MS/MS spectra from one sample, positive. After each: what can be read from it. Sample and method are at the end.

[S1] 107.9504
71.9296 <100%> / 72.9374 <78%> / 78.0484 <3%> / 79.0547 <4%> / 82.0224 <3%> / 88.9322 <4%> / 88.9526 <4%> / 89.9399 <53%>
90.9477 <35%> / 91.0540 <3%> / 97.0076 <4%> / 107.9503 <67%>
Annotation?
Reads as inorganic or metal-containing ion. Estimated probability 0.80. tR 0.9 min.

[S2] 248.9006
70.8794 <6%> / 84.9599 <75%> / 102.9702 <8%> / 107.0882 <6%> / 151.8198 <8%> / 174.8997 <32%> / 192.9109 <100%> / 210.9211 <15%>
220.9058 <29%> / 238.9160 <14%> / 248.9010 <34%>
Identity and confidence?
Reads as inorganic or metal-containing ion. Estimated probability 0.80. tR 0.8 min.

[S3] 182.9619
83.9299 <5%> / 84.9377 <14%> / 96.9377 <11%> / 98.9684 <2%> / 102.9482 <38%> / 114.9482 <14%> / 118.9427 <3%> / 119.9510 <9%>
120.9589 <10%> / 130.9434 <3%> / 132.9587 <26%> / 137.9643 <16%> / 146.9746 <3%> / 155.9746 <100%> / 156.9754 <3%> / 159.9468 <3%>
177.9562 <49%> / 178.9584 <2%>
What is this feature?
Reads as inorganic or metal-containing ion. Estimated probability 0.80. tR 0.1 min.

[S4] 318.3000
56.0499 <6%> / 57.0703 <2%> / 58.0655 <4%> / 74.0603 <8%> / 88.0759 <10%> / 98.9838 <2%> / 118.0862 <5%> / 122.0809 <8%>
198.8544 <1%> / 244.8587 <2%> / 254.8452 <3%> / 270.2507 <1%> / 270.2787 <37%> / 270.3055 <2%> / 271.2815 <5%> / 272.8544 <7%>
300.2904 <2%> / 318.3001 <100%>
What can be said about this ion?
Tentatively N,N-bis(2-hydroxyethyl)tetradecan-1-amine oxide, CCCCCCCCCCCCCC[N+]([O-])(CCO)CCO or a related isomer (C18H39NO3, [M+H]+). Class: Organonitrogen compounds. Estimated probability 0.67. tR 2.5 min.
Possible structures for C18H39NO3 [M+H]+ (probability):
- N,N-bis(2-hydroxyethyl)tetradecan-1-amine oxide, CCCCCCCCCCCCCC[N+]([O-])(CCO)CCO: 67%
- none of these: 33%
Peaks:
- 318.3001 C18H40NO3+ (precursor)
- 300.2904 C18H38NO2+ loss of H2O
- 270.2787 C17H36NO+ loss of CH4O2
- 122.0809 C4H12NO3+
- 118.0862 C5H12NO2+
- 88.0759 C4H10NO+
- 74.0603 C3H8NO+
- 58.0655 C3H8N+
- 57.0703 C4H9+
- 56.0499 C3H6N+

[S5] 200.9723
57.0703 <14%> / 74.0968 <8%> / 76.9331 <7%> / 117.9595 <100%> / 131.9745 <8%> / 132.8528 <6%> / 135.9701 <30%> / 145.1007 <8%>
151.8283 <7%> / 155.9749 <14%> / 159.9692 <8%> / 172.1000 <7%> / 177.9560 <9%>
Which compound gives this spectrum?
Reads as inorganic or metal-containing ion. Estimated probability 0.80. tR 2.4 min.

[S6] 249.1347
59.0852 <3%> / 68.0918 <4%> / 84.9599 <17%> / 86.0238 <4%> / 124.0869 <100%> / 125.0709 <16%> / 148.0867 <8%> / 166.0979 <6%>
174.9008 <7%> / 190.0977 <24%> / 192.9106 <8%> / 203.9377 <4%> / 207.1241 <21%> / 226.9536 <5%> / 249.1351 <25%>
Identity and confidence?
Best ion formula, uncertain: C12H17N4O2+. Estimated probability 0.57. tR 2.0 min.
Peaks:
- 249.1351 C12H17N4O2+ (precursor)
- 207.1241 C10H15N4O+ loss of C2H2O
- 190.0977 C10H12N3O+ loss of C2H5NO
- 166.0979 C8H12N3O+ loss of C4H5NO
- 148.0867 C8H10N3+
- 125.0709 C6H9N2O+
- 124.0869 C6H10N3+

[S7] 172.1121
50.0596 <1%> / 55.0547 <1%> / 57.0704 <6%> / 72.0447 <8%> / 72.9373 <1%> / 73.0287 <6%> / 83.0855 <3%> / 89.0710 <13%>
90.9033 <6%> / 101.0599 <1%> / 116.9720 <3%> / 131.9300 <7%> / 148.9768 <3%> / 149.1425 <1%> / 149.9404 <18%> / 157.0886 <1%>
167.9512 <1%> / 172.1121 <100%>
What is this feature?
Best ion formula, uncertain: C12H14N+. The call may need more than this one scan. tR 2.7 min.

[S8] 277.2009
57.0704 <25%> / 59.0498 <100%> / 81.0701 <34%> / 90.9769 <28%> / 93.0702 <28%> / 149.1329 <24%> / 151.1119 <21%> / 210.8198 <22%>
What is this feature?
Likely formula C14H28O5 ([M+H]+, ion C14H29O5+). This scan alone may not settle the call. Estimated probability 0.81. tR 2.5 min.
Peaks:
- 151.1119 C10H15O+
- 149.1329 C11H17+
- 93.0702 C7H9+
- 81.0701 C6H9+
- 59.0498 C3H7O+
- 57.0704 C4H9+

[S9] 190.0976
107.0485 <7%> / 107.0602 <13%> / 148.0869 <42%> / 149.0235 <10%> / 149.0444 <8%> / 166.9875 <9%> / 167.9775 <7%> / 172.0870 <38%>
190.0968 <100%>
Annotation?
Likely formula C10H11N3O ([M+H]+, ion C10H12N3O+). Estimated probability 0.86. tR 2.0 min.
Possible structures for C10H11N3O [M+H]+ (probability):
- 2-(4-aminophenyl)-5-methyl-4H-pyrazol-3-one, CC1=NN(c2ccc(N)cc2)C(=O)C1: 10%
- none of these: 90%
Peaks:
- 190.0968 C10H12N3O+ (precursor)
- 172.0870 C10H10N3+ loss of H2O
- 148.0869 C8H10N3+ loss of C2H2O
- 107.0602 C6H7N2+ loss of C4H5NO
- 107.0485 C7H7O+ loss of C3H5N3

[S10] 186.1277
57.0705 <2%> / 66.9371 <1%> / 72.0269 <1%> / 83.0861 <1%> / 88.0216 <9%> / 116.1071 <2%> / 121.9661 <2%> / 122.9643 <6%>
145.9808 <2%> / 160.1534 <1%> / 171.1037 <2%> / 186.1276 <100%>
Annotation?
Reads as inorganic or metal-containing ion. This scan alone may not settle the call. Estimated probability 0.78. tR 2.7 min.

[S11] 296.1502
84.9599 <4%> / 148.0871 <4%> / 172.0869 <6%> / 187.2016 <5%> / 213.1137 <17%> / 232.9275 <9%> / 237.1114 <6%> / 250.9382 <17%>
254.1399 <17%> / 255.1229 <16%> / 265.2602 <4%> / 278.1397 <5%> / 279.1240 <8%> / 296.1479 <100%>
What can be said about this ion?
Precursor loses NH3 to 279.1240, H2O to 278.1397, C2H2O to 254.1399. tR 1.9 min.

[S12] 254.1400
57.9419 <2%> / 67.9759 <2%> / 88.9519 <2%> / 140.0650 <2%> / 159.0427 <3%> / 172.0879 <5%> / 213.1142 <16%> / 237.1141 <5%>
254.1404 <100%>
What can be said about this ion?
Best ion formula, uncertain: C14H16N5+. Estimated probability 0.70. tR 1.9 min.
Peaks:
- 254.1404 C14H16N5+ (precursor)
- 237.1141 C14H13N4+ loss of NH3
- 213.1142 C12H13N4+ loss of C2H3N

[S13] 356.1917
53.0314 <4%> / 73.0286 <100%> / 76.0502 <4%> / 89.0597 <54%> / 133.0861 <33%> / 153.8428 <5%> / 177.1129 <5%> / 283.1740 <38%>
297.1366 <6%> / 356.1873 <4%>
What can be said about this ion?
Likely formula C14H26O9 ([M+NH4]+, ion C14H30NO9+). Estimated probability 0.72. tR 2.0 min.
Possible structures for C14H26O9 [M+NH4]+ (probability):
- O=C(O)CCOCCOCCOCCOCCOCCC(=O)O: 18%
- O=COCCOCCOCCOCCOCCOCCOC=O (in silico): 6%
- none of these: 76%
Peaks:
- 356.1873 C14H30NO9+ (precursor)
- 283.1740 C12H27O7+ loss of C2H3NO2
- 177.1129 C8H17O4+
- 133.0861 C6H13O3+
- 89.0597 C4H9O2+
- 73.0286 C3H5O2+

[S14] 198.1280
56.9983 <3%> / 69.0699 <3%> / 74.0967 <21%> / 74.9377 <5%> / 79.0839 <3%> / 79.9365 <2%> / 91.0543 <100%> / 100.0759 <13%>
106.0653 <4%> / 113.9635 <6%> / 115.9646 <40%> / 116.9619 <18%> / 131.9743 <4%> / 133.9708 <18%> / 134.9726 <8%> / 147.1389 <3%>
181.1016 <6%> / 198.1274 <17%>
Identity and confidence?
Composition C14H16N+; not identified further. tR 2.1 min.

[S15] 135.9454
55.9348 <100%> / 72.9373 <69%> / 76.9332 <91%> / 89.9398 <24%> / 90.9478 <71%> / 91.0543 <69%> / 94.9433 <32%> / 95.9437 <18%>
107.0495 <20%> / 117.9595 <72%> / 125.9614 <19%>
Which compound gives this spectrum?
Reads as inorganic or metal-containing ion. Estimated probability 0.80. tR 0.8 min.

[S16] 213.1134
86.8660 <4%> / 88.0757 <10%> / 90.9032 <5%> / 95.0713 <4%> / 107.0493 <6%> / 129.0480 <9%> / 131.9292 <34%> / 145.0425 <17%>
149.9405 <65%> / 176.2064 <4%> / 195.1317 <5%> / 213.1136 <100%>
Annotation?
Unassigned. tR 2.0 min.

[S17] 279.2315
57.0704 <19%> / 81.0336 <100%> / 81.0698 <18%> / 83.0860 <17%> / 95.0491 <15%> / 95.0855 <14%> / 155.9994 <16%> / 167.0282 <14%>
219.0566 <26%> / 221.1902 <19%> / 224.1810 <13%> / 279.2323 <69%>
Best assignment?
Likely formula C18H30O2 ([M+H]+, ion C18H31O2+). Estimated probability 0.78. tR 2.7 min.
Peaks:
- 279.2323 C18H31O2+ (precursor)
- 221.1902 C15H25O+ loss of C3H6O
- 95.0855 C7H11+
- 95.0491 C6H7O+
- 83.0860 C6H11+
- 81.0698 C6H9+
- 81.0336 C5H5O+
- 57.0704 C4H9+

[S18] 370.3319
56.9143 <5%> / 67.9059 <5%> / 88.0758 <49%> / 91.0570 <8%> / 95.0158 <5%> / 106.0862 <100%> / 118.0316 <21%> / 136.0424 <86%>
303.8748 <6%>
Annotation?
Probably FA 18:1 amide of diethanolamine, C22H43NO3, as [M+H]+. This scan alone may not settle the call. Estimated probability 0.78. tR 2.7 min.
Peaks:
- 106.0862 C4H12NO2+
- 88.0758 C4H10NO+

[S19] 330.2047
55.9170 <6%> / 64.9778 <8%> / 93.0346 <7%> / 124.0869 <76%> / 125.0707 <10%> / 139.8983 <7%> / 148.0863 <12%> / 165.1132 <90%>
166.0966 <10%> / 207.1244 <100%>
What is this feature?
No annotation. tR 1.9 min.

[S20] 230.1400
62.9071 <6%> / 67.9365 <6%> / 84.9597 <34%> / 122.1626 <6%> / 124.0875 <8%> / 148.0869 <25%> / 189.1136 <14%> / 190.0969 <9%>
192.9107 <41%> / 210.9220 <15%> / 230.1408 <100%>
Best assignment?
Best ion formula, uncertain: C12H16N5+. tR 1.8 min.

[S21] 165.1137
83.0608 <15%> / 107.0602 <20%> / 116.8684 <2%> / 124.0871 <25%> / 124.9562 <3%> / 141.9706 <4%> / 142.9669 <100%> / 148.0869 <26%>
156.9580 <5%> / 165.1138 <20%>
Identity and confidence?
Composition C8H13N4+; not identified further. tR 1.8 min.

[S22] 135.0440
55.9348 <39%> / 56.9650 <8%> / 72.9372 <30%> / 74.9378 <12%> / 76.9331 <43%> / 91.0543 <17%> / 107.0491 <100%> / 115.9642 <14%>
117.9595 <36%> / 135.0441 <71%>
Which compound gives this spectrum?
Composition C8H7O2+; not identified further. tR 1.8 min.

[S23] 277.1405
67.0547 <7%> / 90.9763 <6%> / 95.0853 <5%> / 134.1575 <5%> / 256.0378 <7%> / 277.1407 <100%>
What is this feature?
Best ion formula, uncertain: C14H22NaO4+. tR 2.3 min.

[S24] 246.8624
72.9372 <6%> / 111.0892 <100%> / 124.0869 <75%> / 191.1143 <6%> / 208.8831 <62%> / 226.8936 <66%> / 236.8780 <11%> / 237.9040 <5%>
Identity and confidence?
Reads as inorganic or metal-containing ion. Estimated probability 0.80. tR 0.1 min.

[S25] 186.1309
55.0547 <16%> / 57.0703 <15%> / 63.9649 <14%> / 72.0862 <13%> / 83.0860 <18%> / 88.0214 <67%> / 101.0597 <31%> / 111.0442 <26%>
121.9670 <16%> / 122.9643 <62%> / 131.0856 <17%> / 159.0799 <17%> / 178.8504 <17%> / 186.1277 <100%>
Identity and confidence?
Likely formula C10H19NS ([M+H]+, ion C10H20NS+). tR 2.3 min.

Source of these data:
Acquired on: Q Exactive
Sample: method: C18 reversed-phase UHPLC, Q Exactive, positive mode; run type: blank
Study: SEED - Rat Cecum
Accession: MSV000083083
